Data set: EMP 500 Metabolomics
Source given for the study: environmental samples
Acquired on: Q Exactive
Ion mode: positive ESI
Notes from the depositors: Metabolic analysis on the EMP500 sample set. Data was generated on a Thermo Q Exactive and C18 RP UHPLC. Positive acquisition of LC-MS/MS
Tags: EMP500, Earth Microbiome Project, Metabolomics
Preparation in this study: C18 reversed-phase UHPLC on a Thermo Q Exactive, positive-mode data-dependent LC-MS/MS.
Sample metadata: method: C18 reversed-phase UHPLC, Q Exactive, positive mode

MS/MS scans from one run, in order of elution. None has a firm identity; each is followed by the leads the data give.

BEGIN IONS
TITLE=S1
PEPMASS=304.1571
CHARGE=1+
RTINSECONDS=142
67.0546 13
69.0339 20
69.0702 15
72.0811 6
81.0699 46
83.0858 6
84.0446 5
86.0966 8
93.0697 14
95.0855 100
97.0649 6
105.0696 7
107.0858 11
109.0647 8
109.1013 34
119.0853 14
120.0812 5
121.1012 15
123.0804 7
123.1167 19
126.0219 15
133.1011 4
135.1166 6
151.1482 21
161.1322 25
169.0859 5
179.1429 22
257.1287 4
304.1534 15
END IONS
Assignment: Ion C14H26NO4S+, likely [M+H]+ of C14H25NO4S; structure open.
Assigned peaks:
- m/z 179.1429 C12H19O+
- m/z 169.0859 C9H13O3+
- m/z 161.1322 C12H17+
- m/z 151.1482 C11H19+
- m/z 135.1166 C10H15+
- m/z 133.1011 C10H13+
- m/z 126.0219 C2H8NO3S+
- m/z 123.1167 C9H15+
- m/z 123.0804 C8H11O+
- m/z 121.1012 C9H13+
- m/z 120.0812 C8H10N+
- m/z 119.0853 C9H11+
- m/z 109.1013 C8H13+
- m/z 109.0647 C7H9O+
- m/z 107.0858 C8H11+
- m/z 105.0696 C8H9+
- m/z 97.0649 C6H9O+
- m/z 95.0855 C7H11+
- m/z 93.0697 C7H9+
- m/z 86.0966 C5H12N+
- m/z 84.0446 C4H6NO+
- m/z 83.0858 C6H11+
- m/z 81.0699 C6H9+
- m/z 72.0811 C4H10N+
- m/z 69.0702 C5H9+
- m/z 69.0339 C4H5O+
- m/z 67.0546 C5H7+

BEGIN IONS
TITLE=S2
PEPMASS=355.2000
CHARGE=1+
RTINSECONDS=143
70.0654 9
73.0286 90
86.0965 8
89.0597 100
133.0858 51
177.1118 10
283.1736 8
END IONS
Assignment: Tentative composition C21H27N2O3+. This scan alone may not settle the call.
Assigned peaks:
- m/z 86.0965 C5H12N+
- m/z 73.0286 C3H5O2+
- m/z 70.0654 C4H8N+

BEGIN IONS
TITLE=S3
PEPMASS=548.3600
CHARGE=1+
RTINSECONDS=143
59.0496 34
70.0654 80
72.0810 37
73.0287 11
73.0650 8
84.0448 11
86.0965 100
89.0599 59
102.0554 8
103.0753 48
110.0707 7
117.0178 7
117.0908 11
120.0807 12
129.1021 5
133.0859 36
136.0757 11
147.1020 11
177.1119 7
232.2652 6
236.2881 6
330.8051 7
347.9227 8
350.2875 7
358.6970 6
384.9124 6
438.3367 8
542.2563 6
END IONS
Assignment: Ion formula C24H54NO12+; adduct and structure open. This scan alone may not settle the call.
Assigned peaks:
- m/z 177.1119 C8H17O4+
- m/z 147.1020 C7H15O3+
- m/z 133.0859 C6H13O3+
- m/z 117.0908 C6H13O2+
- m/z 117.0178 C4H5O4+
- m/z 103.0753 C5H11O2+
- m/z 89.0599 C4H9O2+
- m/z 73.0650 C4H9O+
- m/z 73.0287 C3H5O2+
- m/z 59.0496 C3H7O+

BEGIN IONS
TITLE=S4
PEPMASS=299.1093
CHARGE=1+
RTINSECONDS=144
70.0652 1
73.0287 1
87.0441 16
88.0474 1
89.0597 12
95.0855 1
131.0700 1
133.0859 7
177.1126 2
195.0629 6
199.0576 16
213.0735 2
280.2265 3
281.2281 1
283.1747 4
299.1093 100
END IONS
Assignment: Tentative composition C12H20NaO7+.
Assigned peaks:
- m/z 299.1093 C12H20NaO7+ (precursor)
- m/z 213.0735 C8H14NaO5+
- m/z 199.0576 C7H12NaO5+
- m/z 195.0629 C8H12NaO4+
- m/z 177.1126 C8H17O4+
- m/z 133.0859 C6H13O3+
- m/z 131.0700 C6H11O3+
- m/z 95.0855 C7H11+
- m/z 89.0597 C4H9O2+
- m/z 87.0441 C4H7O2+
- m/z 73.0287 C3H5O2+

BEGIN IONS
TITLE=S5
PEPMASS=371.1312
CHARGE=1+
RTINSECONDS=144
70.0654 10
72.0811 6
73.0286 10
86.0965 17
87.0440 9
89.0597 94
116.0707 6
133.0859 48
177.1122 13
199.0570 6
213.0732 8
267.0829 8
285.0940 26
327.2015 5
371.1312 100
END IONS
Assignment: By mass alone: 133.0859 C6H13O3+, 116.0707 C5H10NO2+, 89.0597 C4H9O2+, 87.0440 C4H7O2+, 86.0965 C5H12N+, 73.0286 C3H5O2+, 72.0811 C4H10N+, 70.0654 C4H8N+. No formula scored well. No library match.

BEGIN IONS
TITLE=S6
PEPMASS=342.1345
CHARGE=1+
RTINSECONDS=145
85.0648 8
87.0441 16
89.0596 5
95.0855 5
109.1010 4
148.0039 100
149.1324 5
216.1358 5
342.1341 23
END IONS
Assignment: By mass alone: 149.1324 C11H17+, 87.0441 C4H7O2+, 85.0648 C5H9O+. Ranked ion formulas (unconfirmed): C14H25NNaO5S+, score 0.24. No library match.

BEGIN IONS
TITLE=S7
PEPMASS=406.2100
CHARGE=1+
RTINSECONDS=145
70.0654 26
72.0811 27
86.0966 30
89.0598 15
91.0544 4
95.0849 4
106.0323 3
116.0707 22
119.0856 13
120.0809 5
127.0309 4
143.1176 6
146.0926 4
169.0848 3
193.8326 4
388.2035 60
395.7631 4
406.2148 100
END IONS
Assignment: By mass alone: 120.0809 C8H10N+, 119.0856 C9H11+, 116.0707 C5H10NO2+, 95.0849 C7H11+, 91.0544 C7H7+, 89.0598 C4H9O2+, 86.0966 C5H12N+, 72.0811 C4H10N+, 70.0654 C4H8N+. No formula scored well. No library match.

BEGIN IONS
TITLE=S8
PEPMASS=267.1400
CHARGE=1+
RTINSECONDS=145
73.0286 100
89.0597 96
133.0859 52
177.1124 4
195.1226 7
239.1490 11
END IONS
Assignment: By mass alone: 89.0597 C4H9O2+, 73.0286 C3H5O2+. No formula scored well. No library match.

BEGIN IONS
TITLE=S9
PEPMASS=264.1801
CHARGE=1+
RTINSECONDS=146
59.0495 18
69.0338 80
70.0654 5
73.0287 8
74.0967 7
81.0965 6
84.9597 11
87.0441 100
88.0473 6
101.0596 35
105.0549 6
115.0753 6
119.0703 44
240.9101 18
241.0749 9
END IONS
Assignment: Ion C12H26NO5+, likely [M+NH4]+ of C12H22O5; structure open.
Assigned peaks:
- m/z 119.0703 C5H11O3+
- m/z 115.0753 C6H11O2+
- m/z 105.0549 C4H9O3+
- m/z 101.0596 C5H9O2+
- m/z 87.0441 C4H7O2+
- m/z 73.0287 C3H5O2+
- m/z 69.0338 C4H5O+
- m/z 59.0495 C3H7O+

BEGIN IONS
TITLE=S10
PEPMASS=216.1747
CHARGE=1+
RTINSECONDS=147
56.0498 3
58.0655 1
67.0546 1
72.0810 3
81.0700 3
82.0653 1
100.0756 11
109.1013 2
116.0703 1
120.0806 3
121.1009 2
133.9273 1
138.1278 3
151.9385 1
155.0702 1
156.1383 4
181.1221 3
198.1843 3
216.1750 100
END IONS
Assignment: Tentative composition C15H22N+. This scan alone may not settle the call.

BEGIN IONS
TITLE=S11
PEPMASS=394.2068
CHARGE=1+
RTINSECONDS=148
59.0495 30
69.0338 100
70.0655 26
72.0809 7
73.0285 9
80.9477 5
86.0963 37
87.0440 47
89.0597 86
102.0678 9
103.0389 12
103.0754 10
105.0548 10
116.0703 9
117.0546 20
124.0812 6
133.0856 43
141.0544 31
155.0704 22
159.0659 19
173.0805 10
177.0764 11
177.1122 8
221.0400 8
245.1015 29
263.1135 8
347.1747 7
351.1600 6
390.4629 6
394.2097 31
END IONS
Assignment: Ranked ion formulas (unconfirmed): C17H32NO9+, score 0.85. Under C17H32NO9+: peaks explained: 263.1135 C11H19O7+, 245.1015 C11H17O6+, 177.1122 C8H17O4+, 177.0764 C7H13O5+, 173.0805 C8H13O4+, 159.0659 C7H11O4+, 155.0704 C8H11O3+, 141.0544 C7H9O3+, 133.0856 C6H13O3+, 117.0546 C5H9O3+, 105.0548 C4H9O3+, 103.0754 C5H11O2+, 103.0389 C4H7O3+, 89.0597 C4H9O2+, 87.0440 C4H7O2+, 73.0285 C3H5O2+, 69.0338 C4H5O+, 59.0495 C3H7O+. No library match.

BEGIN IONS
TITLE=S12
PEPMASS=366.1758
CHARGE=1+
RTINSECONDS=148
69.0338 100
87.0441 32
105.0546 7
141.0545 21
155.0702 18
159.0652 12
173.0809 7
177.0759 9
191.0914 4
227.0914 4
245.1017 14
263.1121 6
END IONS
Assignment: Ranked ion formulas (unconfirmed): C15H28NO9+, score 0.87. Top candidate: [M+NH4]+ of C15H24O9. Under C15H28NO9+: peaks explained: 263.1121 C11H19O7+, 245.1017 C11H17O6+, 191.0914 C8H15O5+, 177.0759 C7H13O5+, 173.0809 C8H13O4+, 159.0652 C7H11O4+, 155.0702 C8H11O3+, 141.0545 C7H9O3+, 105.0546 C4H9O3+, 87.0441 C4H7O2+, 69.0338 C4H5O+. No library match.

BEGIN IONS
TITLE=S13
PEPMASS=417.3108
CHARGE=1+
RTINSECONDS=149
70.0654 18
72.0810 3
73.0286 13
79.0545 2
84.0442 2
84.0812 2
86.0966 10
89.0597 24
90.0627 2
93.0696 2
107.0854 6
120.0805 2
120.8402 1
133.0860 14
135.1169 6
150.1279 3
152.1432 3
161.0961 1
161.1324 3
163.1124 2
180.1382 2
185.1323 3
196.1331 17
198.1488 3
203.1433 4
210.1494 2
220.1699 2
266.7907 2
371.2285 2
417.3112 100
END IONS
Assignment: By mass alone: 163.1124 C11H15O+, 161.1324 C12H17+, 152.1432 C10H18N+, 150.1279 C10H16N+, 135.1169 C10H15+, 133.0860 C6H13O3+, 120.0805 C8H10N+, 107.0854 C8H11+, 93.0696 C7H9+, 89.0597 C4H9O2+, 86.0966 C5H12N+, 84.0812 C5H10N+, 84.0442 C4H6NO+, 79.0545 C6H7+, 73.0286 C3H5O2+, 72.0810 C4H10N+, 70.0654 C4H8N+. No formula scored well. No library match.

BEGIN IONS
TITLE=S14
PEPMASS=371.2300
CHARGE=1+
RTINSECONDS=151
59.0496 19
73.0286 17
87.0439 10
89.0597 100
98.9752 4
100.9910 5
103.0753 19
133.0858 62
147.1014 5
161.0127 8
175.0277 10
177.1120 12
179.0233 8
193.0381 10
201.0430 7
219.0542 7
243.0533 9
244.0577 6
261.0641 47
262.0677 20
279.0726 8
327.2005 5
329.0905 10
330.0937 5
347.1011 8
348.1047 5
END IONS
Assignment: By mass alone: 133.0858 C6H13O3+, 103.0753 C5H11O2+, 89.0597 C4H9O2+, 87.0439 C4H7O2+, 73.0286 C3H5O2+, 59.0496 C3H7O+. No formula scored well. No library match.

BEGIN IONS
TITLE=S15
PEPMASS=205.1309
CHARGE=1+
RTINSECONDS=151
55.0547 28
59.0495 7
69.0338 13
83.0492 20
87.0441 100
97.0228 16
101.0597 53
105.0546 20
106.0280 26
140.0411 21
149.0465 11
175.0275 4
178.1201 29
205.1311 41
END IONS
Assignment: Ion formula C10H18N2NaO+; adduct and structure open. This scan alone may not settle the call. Much of the strong signal is not assigned to this ion.

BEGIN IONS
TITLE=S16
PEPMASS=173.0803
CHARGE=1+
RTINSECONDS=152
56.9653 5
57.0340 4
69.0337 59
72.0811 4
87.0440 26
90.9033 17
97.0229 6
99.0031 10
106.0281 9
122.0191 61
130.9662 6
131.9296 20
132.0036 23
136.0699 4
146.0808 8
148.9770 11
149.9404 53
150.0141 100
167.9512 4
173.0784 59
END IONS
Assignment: By mass alone: 87.0440 C4H7O2+, 69.0337 C4H5O+. No formula scored well. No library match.
